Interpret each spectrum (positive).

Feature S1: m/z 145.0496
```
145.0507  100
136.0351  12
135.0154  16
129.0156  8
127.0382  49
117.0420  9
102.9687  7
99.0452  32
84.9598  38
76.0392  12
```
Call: Composition C6H9O4+; not identified further. Retention 0.9 min.

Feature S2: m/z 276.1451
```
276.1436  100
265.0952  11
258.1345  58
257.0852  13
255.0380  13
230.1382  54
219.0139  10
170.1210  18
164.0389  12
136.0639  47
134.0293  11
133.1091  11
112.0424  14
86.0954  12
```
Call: Best ion formula, uncertain: C12H22NO6+. This scan alone may not settle the call. Retention 0.9 min.

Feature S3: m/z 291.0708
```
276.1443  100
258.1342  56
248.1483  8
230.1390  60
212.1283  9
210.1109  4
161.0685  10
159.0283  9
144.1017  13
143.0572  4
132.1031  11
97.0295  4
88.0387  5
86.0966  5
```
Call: Best ion formula, uncertain: C10H12N4NaO5+. Much of the strong signal is not assigned to this ion. Retention 0.8 min.

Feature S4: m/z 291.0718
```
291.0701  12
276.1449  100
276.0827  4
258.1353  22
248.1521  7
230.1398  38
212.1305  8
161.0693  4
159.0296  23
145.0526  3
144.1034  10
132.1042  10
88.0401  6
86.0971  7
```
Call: Best ion formula, uncertain: C10H12N4NaO5+. Much of the strong signal is not assigned to this ion. Retention 0.8 min.

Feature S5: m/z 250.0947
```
250.0960  44 (precursor)
237.0625  6
234.1024  9
232.1617  8
232.0661  5
226.0064  7
209.9895  6
202.1098  6
192.0875  7 (C8H10N5O+ loss of C2H2O2)
137.0599  5
137.0228  5 (C7H5O3+)
136.0636  100 (C7H8N2O+•)
136.0430  7
102.0566  7
```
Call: C10H12N5O3+; most likely C10H11N5O3 as [M+H]+. No structure assigned. This scan alone may not settle the call. (p = 0.73). Retention 0.7 min.

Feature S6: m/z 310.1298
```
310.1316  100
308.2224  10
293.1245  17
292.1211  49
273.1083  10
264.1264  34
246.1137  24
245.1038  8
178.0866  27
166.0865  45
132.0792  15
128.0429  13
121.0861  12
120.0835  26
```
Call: C15H20NO6+; most likely C15H19NO6 as [M+H]+. No structure assigned. Retention 0.8 min.

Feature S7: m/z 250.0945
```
250.0962  26 (precursor)
234.0972  8
232.1557  19
232.0655  4
225.9680  7
225.0328  5
216.0798  5
210.0019  4
187.0086  4
176.0024  4
158.9954  5
137.0538  6
136.0621  100 (C5H6N5+)
101.8505  4
```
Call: C10H12N5O3+; most likely C10H11N5O3 as [M+H]+. No structure assigned. This scan alone may not settle the call. (p = 0.74). Retention 0.8 min.

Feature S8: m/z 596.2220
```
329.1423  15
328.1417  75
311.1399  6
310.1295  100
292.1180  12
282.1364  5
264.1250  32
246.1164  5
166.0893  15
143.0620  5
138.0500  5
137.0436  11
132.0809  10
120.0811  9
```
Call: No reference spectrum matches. No formula scored well. Fragments with one fitting formula: 132.0809 C9H10N+, 120.0811 C8H10N+. Retention 0.9 min.

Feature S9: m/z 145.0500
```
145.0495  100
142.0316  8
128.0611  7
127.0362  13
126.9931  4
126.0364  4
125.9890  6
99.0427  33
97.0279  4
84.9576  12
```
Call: Composition C6H9O4+; not identified further. This scan alone may not settle the call. Retention 1.0 min.

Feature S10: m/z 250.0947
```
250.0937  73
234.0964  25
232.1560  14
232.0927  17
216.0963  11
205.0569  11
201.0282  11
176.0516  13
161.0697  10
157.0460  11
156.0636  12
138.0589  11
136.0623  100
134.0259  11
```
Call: Best ion formula, uncertain: C10H12N5O3+. This scan alone may not settle the call. Retention 0.8 min.

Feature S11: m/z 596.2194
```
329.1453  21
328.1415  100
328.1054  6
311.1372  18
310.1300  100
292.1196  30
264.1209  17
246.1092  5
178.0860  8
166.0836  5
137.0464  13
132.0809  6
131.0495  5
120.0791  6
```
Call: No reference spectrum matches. Formula candidates: C24H38NO16+ 0.44. Fragments with one fitting formula: 132.0809 C9H10N+. Retention 0.9 min.

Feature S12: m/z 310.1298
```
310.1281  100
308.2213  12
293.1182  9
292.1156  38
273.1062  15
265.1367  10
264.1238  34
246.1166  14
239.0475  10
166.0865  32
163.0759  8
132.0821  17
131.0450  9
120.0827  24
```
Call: Best ion formula, uncertain: C15H20NO6+. Retention 0.8 min.

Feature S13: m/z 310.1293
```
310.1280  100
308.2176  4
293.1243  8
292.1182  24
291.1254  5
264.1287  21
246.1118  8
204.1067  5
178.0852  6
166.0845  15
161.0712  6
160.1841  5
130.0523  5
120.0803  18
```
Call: Best ion formula, uncertain: C15H20NO6+. Retention 0.8 min.

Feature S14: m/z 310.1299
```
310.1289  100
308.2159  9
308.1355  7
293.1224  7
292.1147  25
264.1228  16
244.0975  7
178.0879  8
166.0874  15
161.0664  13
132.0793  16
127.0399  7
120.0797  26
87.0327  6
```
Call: Best ion formula, uncertain: C15H20NO6+. Retention 0.8 min.

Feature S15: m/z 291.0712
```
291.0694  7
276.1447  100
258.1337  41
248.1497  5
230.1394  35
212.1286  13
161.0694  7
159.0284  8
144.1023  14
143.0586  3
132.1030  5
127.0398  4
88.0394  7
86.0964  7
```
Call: Best ion formula, uncertain: C10H12N4NaO5+. Much of the strong signal is not assigned to this ion. Retention 0.8 min.

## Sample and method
Organism: Mus musculus
Mass spectrometer: maXis
Preparation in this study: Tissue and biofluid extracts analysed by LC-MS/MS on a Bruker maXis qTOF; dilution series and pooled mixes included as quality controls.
Study design: Metabolomics of a mouse model of autism induced by maternal immune stimulation (poly I:C) in pregnant mice, with offspring or dams carrying or not Streptococcus colonization. Many tissues and biofluids (feces, brain, liver, placenta, intestine, serum, urine) were sampled.
Sample: material: liver; treatment: poly I:C, no Streptococcus
Dataset: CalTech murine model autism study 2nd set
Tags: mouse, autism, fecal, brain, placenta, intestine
